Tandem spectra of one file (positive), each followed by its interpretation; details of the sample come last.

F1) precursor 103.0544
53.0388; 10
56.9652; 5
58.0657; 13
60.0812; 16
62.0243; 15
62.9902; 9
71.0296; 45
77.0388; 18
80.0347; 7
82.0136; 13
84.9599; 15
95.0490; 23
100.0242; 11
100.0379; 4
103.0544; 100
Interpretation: Tentative composition C8H7+. This ion alone may not settle the call. Much of the strong signal is not assigned to this ion. The spectrum may be mixed. Eluted at 2.4 min. Collision energy 40.

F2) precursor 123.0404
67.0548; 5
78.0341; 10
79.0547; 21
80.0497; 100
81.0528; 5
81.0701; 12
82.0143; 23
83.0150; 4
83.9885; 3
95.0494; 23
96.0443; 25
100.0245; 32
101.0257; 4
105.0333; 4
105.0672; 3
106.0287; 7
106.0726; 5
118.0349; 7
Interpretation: Reads as magnesium adduct ion (MgC4H7N2O+). The spectrum may be mixed. Eluted at 2.4 min. Collision energy 40.

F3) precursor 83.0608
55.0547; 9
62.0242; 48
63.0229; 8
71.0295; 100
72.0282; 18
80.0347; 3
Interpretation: Low-mass fragments fit 55.0547 C4H7+. No formula scored well. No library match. The spectrum may be mixed. Eluted at 2.4 min. Collision energy 40.

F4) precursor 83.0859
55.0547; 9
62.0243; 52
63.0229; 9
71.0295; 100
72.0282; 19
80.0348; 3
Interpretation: Low-mass fragments fit 55.0547 C4H7+. No formula scored well. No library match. The spectrum may be mixed. Eluted at 2.4 min. Collision energy 40.

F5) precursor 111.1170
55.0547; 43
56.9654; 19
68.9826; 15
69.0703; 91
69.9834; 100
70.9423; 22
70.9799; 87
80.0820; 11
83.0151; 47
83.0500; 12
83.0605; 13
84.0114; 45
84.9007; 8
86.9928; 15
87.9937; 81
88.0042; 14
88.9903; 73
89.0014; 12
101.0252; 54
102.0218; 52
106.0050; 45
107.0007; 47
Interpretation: Mass differences fit C3H6 to 69.0703, C4H8 to 55.0547. Ion formula C8H15+; adduct and structure open. May be an in-source fragment. Much of the strong signal is not assigned to this ion. The spectrum may be mixed. Eluted at 2.4 min. Collision energy 40.

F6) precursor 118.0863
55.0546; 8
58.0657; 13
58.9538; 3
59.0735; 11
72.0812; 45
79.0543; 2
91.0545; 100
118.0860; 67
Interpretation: Mass differences fit CH2O2 to 72.0812, C2H4O2 to 58.0657. Ion formula C5H12NO2+; adduct and structure open. Eluted at 2.4 min. Collision energy 40.

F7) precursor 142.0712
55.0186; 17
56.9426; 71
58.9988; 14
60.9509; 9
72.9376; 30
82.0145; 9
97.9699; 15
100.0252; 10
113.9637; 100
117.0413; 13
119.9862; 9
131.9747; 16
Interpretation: Reads as inorganic or metal-containing ion. This scan alone may not settle the call. The spectrum may be mixed. Eluted at 2.4 min. Collision energy 40.

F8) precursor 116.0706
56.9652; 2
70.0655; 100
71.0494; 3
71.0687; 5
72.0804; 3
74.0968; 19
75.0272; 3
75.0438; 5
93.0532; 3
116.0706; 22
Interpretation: Mass differences fit CH2O2 to 70.0655. Likely Proline, O=C(O)C1CCCN1 (C5H9NO2, [M+H]+). Eluted at 2.4 min. Collision energy 40.
Ranked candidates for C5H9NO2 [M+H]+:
  Proline, O=C(O)C1CCCN1 78%
  2-(prop-1-enylamino)acetic acid, CC=CNCC(=O)O 3%
  none of these 19%

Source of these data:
Source: Homo sapiens
Instrument: Thermo Orbitrap Exploris 120
Material: whole blood
Method: positive ion mode, C18
Sample: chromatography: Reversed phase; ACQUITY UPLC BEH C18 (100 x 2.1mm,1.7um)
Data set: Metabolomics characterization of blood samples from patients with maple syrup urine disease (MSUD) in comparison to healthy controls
